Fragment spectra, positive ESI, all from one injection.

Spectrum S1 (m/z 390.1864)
>50%: 84.0452 [C4H6NO+]; 86.0971 [C5H12N+]; 215.1384 [C10H19N2O3+ loss of C6H9NO5] | 20-50%: 102.0552 [C4H8NO2+]; 129.1008; 130.0509; 148.0612 [C5H10NO4+]; 241.0796; 259.0943 [C13H13N3O3+•] | 5-20%: 120.0815 [C8H10N+]; 143.1190; 152.0615 [C12H8+•]; 187.1443 [C9H19N2O2+]; 195.0803 [C14H11O+ loss of C2H17N3O7]; 196.1426; 210.0889 [C11H14O4+•]; 216.1422; 217.0797; 221.1019 [C9H17O6+ loss of C7H11N3O2]; 226.1172; 238.1157; 260.0997 [C10H16N2O6+•]
Annotation: Tentatively Glu-Leu-Glu, CC(C)CC(NC(=O)C(N)CCC(=O)O)C(=O)NC(CCC(=O)O)C(=O)O or a related isomer (C16H27N3O8, [M+H]+). A better scan would help confirm this. Elutes at 68 s.
Ranked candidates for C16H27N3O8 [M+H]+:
Glu-Leu-Glu, CC(C)CC(NC(=O)C(N)CCC(=O)O)C(=O)NC(CCC(=O)O)C(=O)O (55%)
Glu-Ile-Glu, CCC(C)C(NC(=O)C(N)CCC(=O)O)C(=O)NC(CCC(=O)O)C(=O)O (3%)
something else (42%)

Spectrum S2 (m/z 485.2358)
>50%: 127.0885; 129.1020 [C6H13N2O+]; 155.0826; 187.1084 [C8H15N2O3+]; 244.1293 [C10H18N3O4+]; 357.1756 [C15H25N4O6+ loss of C5H8N2O2] | 20-50%: 86.0607 [C4H8NO+]; 141.0631; 171.0748 [C5H9N5O2+•]; 175.1201; 188.1116; 203.1027 [C8H15N2O4+]; 215.1391 [C10H19N2O3+]; 216.0988 [C8H14N3O4+]; 226.1177 [C10H16N3O3+]; 238.1180 [C11H16N3O3+]; 242.1094 [C5H16N5O6+]; 260.1249 [C10H18N3O5+]; 467.2244 [C20H31N6O7+ loss of H2O] | 5-20%: 189.0884 [C8H9N6+]; 483.2566; 485.2386 [precursor]
Annotation: Ion formula probably C20H33N6O8+. Elutes at 57 s.
Ranked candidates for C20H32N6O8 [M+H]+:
NC(=O)CCC(N)C(=O)N1CCCC1C(=O)NCC(=O)N1CCCC1C(=O)NC(CO)C(=O)O (in silico) (11%)
something else (89%)

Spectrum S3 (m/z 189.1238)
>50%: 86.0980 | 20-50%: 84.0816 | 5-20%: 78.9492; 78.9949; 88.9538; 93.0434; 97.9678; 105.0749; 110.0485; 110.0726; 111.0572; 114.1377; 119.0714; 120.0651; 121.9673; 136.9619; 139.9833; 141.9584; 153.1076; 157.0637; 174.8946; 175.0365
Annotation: Ion formula probably C8H17N2O3+. Some main peaks are unassigned, so the spectrum may be mixed. Elutes at 68 s.

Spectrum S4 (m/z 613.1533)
>50%: 136.0621 [C5H6N5+] | 20-50%: 97.0284 [C5H5O2+]; 348.0728; 462.1050 [C16H17N9O6P+ loss of C4H9NO5] | 5-20%: 152.0555 [C4H10NO5+]; 171.0782 [C5H16O4P+]; 237.1209; 250.0915; 286.1460; 310.1308; 414.1710; 610.2841 | <5%: 84.0801 [C5H10N+]; 101.0710 [C4H9N2O+]; 121.0899; 155.0842; 166.0854; 251.1375; 268.1057; 286.0970; 400.1889; 456.2112
Annotation: Likely formula C20H25N10O11P ([M+H]+, ion C20H26N10O11P+). Class: Purine nucleotides. Elutes at 69 s.
Ranked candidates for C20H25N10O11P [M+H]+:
Nc1nc2c(ncn2C2OC(COP(=O)(O)OC3C(CO)OC(n4cnc5c(N)ncnc54)C3O)C(O)C2O)c(=O)[nH]1 (22%)
Nc1nc2c(ncn2C2OC(CO)C(O)C2OP(=O)(O)OCC2OC(n3cnc4c(N)ncnc43)C(O)C2O)c(=O)[nH]1 (15%)
Nc1nc2c(ncn2C2OC(CO)C(OP(=O)(O)OCC3OC(n4cnc5c(N)ncnc54)C(O)C3O)C2O)c(=O)[nH]1 (9%)
COC1OC(n2cnc3c(N)ncnc32)C(O)C1OP(=O)(O)OCC1OC(n2cnc3c(=O)[nH]c(N)nc32)C(O)C1O (4%)
COC1OC(n2cnc3c(=O)[nH]c(N)nc32)C(O)C1OP(=O)(O)OCC1OC(n2cnc3c(N)ncnc32)C(O)C1O (3%)
something else (47%)

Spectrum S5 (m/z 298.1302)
>50%: 136.0618; 234.1123 [C13H16NO3+ loss of CH2O2 + H2O] | 20-50%: 120.0807 [C8H10N+ loss of C6H10O6]; 132.0808 [C9H10N+ loss of C5H10O6]; 216.1026 [C13H14NO2+ loss of CH6O4]; 262.1075 [C14H16NO4+ loss of 2 H2O] | 5-20%: 87.0308; 91.0547 [C7H7+]; 97.0295; 130.0662; 131.0564; 137.0650; 144.0801 [C10H10N+ loss of C4H10O6]; 146.0962 [C10H12N+ loss of C4H8O6]; 156.0795; 162.0914 [C10H12NO+ loss of C4H8O5]; 198.0914 [C13H12NO+ loss of CH8O5]; 235.1148; 280.1156 | <5%: 84.0817 [C5H10N+]; 110.0697; 115.0383 [C5H7O3+ loss of C9H13NO3]
Annotation: Likely formula C14H19NO6 ([M+H]+, ion C14H20NO6+). Class: Carboxylic acids and derivatives. Elutes at 73 s.
Ranked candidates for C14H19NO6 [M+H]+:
O=C(O)C(Cc1ccccc1)NCC1(O)OCC(O)C1O (38%)
O=CC(O)C(O)C(O)CNC(Cc1ccccc1)C(=O)O (in silico) (3%)
something else (59%)

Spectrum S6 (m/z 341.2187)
>50%: 84.0812 [C5H10N+]; 86.0968 [C5H12N+]; 110.0716 [C5H8N3+]; 136.0622 [C7H8N2O+•]; 244.1661 [C11H22N3O3+ loss of C5H7NO] | 20-50%: 129.1021 [C6H13N2O+]; 130.0511; 147.0788 [C8H9N3+•]; 147.1137 [C6H15N2O2+ loss of C10H14N2O2]; 152.0587 [C7H8N2O2+•]; 156.0805 [C11H10N+ loss of C5H19N3O4]; 341.2207 [precursor] | 5-20%: 88.0388 [C3H6NO2+]; 96.0462; 112.0520; 112.0878 [C5H10N3+]; 127.0858 [C6H11N2O+]; 137.0632; 154.0495 [C7H8NO3+ loss of C9H21N3O]; 175.1179 [C6H15N4O2+ loss of C10H14O2]; 227.1499 [C10H19N4O2+ loss of C6H10O2]; 244.1374
Annotation: [M+H]+ of C16H28N4O4; probably prolylprolyllysine, NCCCCC(NC(=O)C1CCCN1C(=O)C1CCCN1)C(=O)O or a near isomer. A better scan would help confirm this. Elutes at 57 s.
Ranked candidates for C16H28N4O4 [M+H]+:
prolylprolyllysine, NCCCCC(NC(=O)C1CCCN1C(=O)C1CCCN1)C(=O)O (32%)
something else (68%)

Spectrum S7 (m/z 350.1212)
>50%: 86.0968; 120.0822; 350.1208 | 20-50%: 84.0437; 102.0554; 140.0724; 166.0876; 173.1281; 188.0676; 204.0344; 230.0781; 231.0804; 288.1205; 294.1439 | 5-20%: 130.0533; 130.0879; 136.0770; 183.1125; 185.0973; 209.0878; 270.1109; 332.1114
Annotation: Ion formula probably C15H21NNaO7+. A better scan would help confirm this. Elutes at 65 s.

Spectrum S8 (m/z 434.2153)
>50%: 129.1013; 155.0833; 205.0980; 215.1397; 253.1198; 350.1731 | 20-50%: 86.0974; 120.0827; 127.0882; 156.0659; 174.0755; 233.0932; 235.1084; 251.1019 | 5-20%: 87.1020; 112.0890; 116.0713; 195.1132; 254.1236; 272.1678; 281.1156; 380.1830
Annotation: Neutral losses: 3 H2O to 380.1830. Low-mass fragments fit 156.0659 C7H10NO3+, 116.0713 C5H10NO2+, 86.0974 C5H12N+. Formula: undetermined. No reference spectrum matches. Elutes at 68 s.

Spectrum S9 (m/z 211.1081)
>50%: 98.0604 [C5H8NO+ loss of C5H7NO2]; 114.0548 [C5H8NO2+ loss of C5H7NO]; 211.1078 [precursor] | 20-50%: 86.0611; 120.0810 [C8H10N+ loss of C2H5NO3] | 5-20%: 84.0812 [C5H10N+ loss of C5H5NO3]; 84.9600; 96.0429; 115.0573; 121.0881; 122.0680; 138.1289; 149.0621; 200.1185; 209.1287 | <5%: 90.9462; 93.0737; 95.0470; 99.0777; 104.0571; 146.0281; 167.0399
Annotation: Ion formula C10H15N2O3+; adduct and structure open. A better scan would help confirm this. Elutes at 70 s.
Ranked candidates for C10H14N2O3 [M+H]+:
Cyclic-Pro-hyp, O=C1C2CC(O)CN2C(=O)C2CCCN12 (12%)
something else (88%)

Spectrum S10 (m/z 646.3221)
>50%: 244.1663 [C11H22N3O3+]; 646.3202 [precursor] | 20-50%: 104.0525 [C4H10NS+]; 201.0880; 226.1563; 310.1325 | 5-20%: 129.1014 [C6H13N2O+]; 136.0753 [C8H10NO+]; 147.1129 [C6H15N2O2+]; 148.1199; 173.0950 [C10H11N3+•]; 175.0881; 245.1705; 292.1155; 314.1184; 315.2011; 332.1278; 357.1608; 375.1696; 487.2350; 628.3080; 643.3592
Annotation: Tentatively CSCCC(NC(=O)C(C)NC(=O)C(N)CCC(=O)O)C(=O)NC(C)C(=O)N1CCCC1C(=O)NC(CCCCN)C(=O)O or a related isomer (C27H47N7O9S, [M+H]+). Class: Polypeptides. A better scan would help confirm this. Elutes at 68 s.
Ranked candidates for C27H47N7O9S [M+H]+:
CSCCC(NC(=O)C(C)NC(=O)C(N)CCC(=O)O)C(=O)NC(C)C(=O)N1CCCC1C(=O)NC(CCCCN)C(=O)O (63%)
something else (37%)

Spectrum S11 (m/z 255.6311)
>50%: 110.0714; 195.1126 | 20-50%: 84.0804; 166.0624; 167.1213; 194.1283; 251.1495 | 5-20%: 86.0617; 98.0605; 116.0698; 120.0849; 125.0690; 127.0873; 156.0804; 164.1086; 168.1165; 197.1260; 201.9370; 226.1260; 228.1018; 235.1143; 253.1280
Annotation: Formula: undetermined. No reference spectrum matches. Elutes at 67 s.

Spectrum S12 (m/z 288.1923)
>50%: 86.0966 [C5H12N+] | 5-20%: 83.0616; 84.0810 [C5H10N+]; 87.1007; 110.0721 [C5H8N3+ loss of C8H18O4]; 129.1026 [C6H13N2O+ loss of C7H13NO3]; 143.1179 [C7H15N2O+ loss of C6H11NO3]; 157.1095; 185.1646 [C10H21N2O+ loss of C3H5NO3]; 225.1682 | <5%: 100.0762 [C5H10NO+ loss of C8H16N2O3]; 112.0875 [C5H10N3+ loss of C8H16O4]; 127.0662; 134.0705; 137.0939; 169.0599; 171.0776; 175.1089; 187.1081; 196.0631; 216.1252; 257.1504
Annotation: Likely formula C13H25N3O4 ([M+H]+, ion C13H26N3O4+). Elutes at 72 s.
Ranked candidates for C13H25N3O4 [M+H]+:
Leu-Gly-Val, CC(C)CC(N)C(=O)NCC(=O)NC(C(=O)O)C(C)C (15%)
Ile-Gly-Val, CCC(C)C(N)C(=O)NCC(=O)NC(C(=O)O)C(C)C (3%)
something else (82%)

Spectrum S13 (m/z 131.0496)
>50%: 103.0548 [C8H7+ loss of CO] | 20-50%: 77.0396 | 5-20%: 95.0489; 105.0439 | <5%: 78.0431; 106.0488
Annotation: Ion formula C9H7O+; adduct and structure open. A better scan would help confirm this. Elutes at 64 s.

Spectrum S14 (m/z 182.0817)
>50%: 91.0549 [C7H7+ loss of C2H5NO3]; 110.0717 | 20-50%: 83.0610; 93.0452; 119.0503 | 5-20%: 84.0812 [C5H10N+ loss of C4H2O3]; 86.0965; 95.0611; 136.0786; 156.0776 | <5%: 97.9667; 103.0555; 111.0752; 118.9455; 141.9569
Annotation: Likely formula C9H11NO3 ([M+H]+, ion C9H12NO3+). Elutes at 58 s.
Ranked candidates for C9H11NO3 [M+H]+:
Tyrosine, NC(Cc1ccc(O)cc1)C(=O)O (37%)
o-Tyrosine, NC(Cc1ccccc1O)C(=O)O (10%)
something else (53%)

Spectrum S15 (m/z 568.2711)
>50%: 127.0863 [C6H11N2O+]; 155.0822 [C7H11N2O2+]; 244.1291; 414.1986 [C17H28N5O7+ loss of C7H10N2O2] | 20-50%: 147.0790 [C8H9N3+•]; 171.0777; 250.1203; 268.1312 [C13H14N7+]; 301.1516 [C12H21N4O5+]; 511.2460; 568.2686 [precursor] | 5-20%: 128.0956; 143.0815 [C6H11N2O2+]; 152.0560; 227.1010; 235.1086 [C12H15N2O3+]; 245.1317; 286.1369; 308.1246; 415.2038; 512.2438 [C21H34N7O8+ loss of C3H4O]; 550.2592 [C24H36N7O8+ loss of H2O]
Annotation: Likely formula C24H37N7O9 ([M+H]+, ion C24H38N7O9+). Class: Polypeptides. Elutes at 57 s.
Ranked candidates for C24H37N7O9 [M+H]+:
NCC(=O)N1CCCC1C(=O)N1CC(O)CC1C(=O)NCC(=O)N1CCCC1C(=O)NC(CCC(N)=O)C(=O)O (in silico) (11%)
something else (89%)

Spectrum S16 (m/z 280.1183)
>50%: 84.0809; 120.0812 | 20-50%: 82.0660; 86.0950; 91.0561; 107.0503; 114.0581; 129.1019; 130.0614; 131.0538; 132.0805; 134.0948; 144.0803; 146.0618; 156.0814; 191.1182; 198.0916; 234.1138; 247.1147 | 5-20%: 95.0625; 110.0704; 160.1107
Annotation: Likely formula C14H17NO5 ([M+H]+, ion C14H18NO5+). Elutes at 74 s.

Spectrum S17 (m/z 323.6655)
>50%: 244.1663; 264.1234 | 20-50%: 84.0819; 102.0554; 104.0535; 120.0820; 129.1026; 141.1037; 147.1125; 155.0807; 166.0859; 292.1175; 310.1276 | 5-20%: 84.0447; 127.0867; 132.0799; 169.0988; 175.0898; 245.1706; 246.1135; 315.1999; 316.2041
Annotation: Low-mass fragments fit 102.0554 C4H8NO2+, 84.0447 C4H6NO+. Formula: undetermined. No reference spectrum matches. Elutes at 66 s.

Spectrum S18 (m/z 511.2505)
>50%: 127.0874 [C6H11N2O+]; 155.0820 [C7H11N2O2+] | 20-50%: 187.1085 [C8H15N2O3+]; 230.1374; 357.1767 [C15H25N4O6+ loss of C7H10N2O2]; 425.2044; 454.2347; 511.2533 [precursor] | 5-20%: 97.0289 [C5H5O2+]; 129.1031 [C6H13N2O+]; 164.1106; 221.1275 [C12H17N2O2+]; 228.0932; 231.1478; 244.1314; 278.1483; 310.1288 [C15H20NO6+]; 312.1317; 318.1442 [C16H20N3O4+ loss of C6H15N3O4]; 325.1533 [C19H21N2O3+ loss of C3H14N4O5]; 408.1781; 456.2118 [C22H28N6O5+•]
Annotation: Tentatively CC(NC(=O)C1CCCN1C(=O)CNC(=O)C1CC(O)CN1C(=O)C1CCCN1C(=O)CN)C(=O)O or a related isomer (C22H34N6O8, [M+H]+). Elutes at 67 s.
Ranked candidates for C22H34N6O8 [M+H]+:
CC(NC(=O)C1CCCN1C(=O)CNC(=O)C1CC(O)CN1C(=O)C1CCCN1C(=O)CN)C(=O)O (65%)
something else (35%)

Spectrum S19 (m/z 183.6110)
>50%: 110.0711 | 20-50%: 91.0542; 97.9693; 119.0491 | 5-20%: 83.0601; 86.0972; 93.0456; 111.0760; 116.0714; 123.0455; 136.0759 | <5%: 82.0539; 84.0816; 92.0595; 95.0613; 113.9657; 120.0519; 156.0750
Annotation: Formula: undetermined. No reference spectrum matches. Elutes at 58 s.

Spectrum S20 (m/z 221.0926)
>50%: 130.0663; 132.0451 [C8H6NO+ loss of C3H7NO2]; 157.0760 [C10H9N2+ loss of CH2O2 + H2O]; 158.0611; 175.0873 [C10H11N2O+ loss of CH2O2] | 5-20%: 84.0830; 91.0526; 105.0707 [C8H9+ loss of C3H4N2O3]; 107.0488 [C7H7O+ loss of C4H6N2O2]; 120.0819; 131.0677; 133.0477; 148.0757 [C9H10NO+ loss of C2H3NO2]; 159.0662; 221.0904 [precursor] | <5%: 131.0480; 135.0648; 156.0738; 156.1308; 162.1057; 196.9829; 197.1690
Annotation: Ion formula C11H13N2O3+; adduct and structure open. A better scan would help confirm this. Elutes at 71 s.

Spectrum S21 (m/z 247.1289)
>50%: 86.0963 [C5H12N+ loss of C5H7NO5]; 181.0956 | 20-50%: 141.1032 [C7H13N2O+ loss of C3H6O4]; 166.0867 [C9H12NO2+ loss of CH7NO3] | 5-20%: 84.0452 [C4H6NO+ loss of C6H13NO4]; 84.0790; 85.0391 [C3H5N2O+ loss of C7H14O4]; 88.0391 [C3H6NO2+ loss of C7H13NO3]; 96.0823; 98.0295; 110.0689; 113.1053; 116.0711 [C5H10NO2+ loss of C5H9NO3]; 120.0814 [C8H10N+ loss of C2H9NO5]; 122.0598 [C7H8NO+ loss of C3H11NO4]; 129.1012; 132.0398; 143.1179 [C7H15N2O+ loss of C3H4O4]; 156.1012 [C8H14NO2+ loss of C2H5NO3]; 176.1187; 182.1084; 231.0687
Annotation: Ion formula probably C10H19N2O5+. Class: Carboxylic acids and derivatives. Elutes at 73 s.
Ranked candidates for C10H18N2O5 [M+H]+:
Leu-Asp, CC(C)CC(N)C(=O)NC(CC(=O)O)C(=O)O (6%)
aspartylleucine, CC(C)CC(NC(=O)C(N)CC(=O)O)C(=O)O (5%)
Asp-Ile, CCC(C)C(NC(=O)C(N)CC(=O)O)C(=O)O (4%)
something else (85%)

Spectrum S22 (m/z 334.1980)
>50%: 86.0969 [C5H12N+]; 187.1453 | 20-50%: 84.0815 [C5H10N+]; 142.1241 | 5-20%: 84.9605; 101.0706 [C4H9N2O+]; 102.0541 [C4H8NO2+]; 110.0713 [C5H8N3+]; 120.0637; 126.0914 [C7H12NO+]; 129.1026 [C6H13N2O+]; 130.0528; 143.1179 [C7H15N2O+ loss of C7H13NO5]; 148.0620; 152.0695; 157.1364; 169.0962 [C8H13N2O2+ loss of C6H15NO4]; 171.0753; 171.1131 [C8H15N2O2+ loss of C6H13NO4]; 203.1015 [C8H15N2O4+ loss of C6H13NO2]; 211.1079; 215.1402 [C10H19N2O3+ loss of C4H9NO3]
Annotation: Likely formula C14H27N3O6 ([M+H]+, ion C14H28N3O6+). Elutes at 71 s.
Ranked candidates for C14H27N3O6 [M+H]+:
Leu-Thr-Thr, CC(C)CC(N)C(=O)NC(C(=O)NC(C(=O)O)C(C)O)C(C)O (15%)
Ile-Thr-Thr, CCC(C)C(N)C(=O)NC(C(=O)NC(C(=O)O)C(C)O)C(C)O (9%)
something else (76%)

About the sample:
Organism or sample type: Bifidobacterium longum
MS platform: maXis
Material: bacterial culture
Time: 72 h anaerobic incubation
Medium: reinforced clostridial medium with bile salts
Strain: Bifidobacterium longum subsp. longum 2_2B
Method: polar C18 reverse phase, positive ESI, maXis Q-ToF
Extract: methanol
Study: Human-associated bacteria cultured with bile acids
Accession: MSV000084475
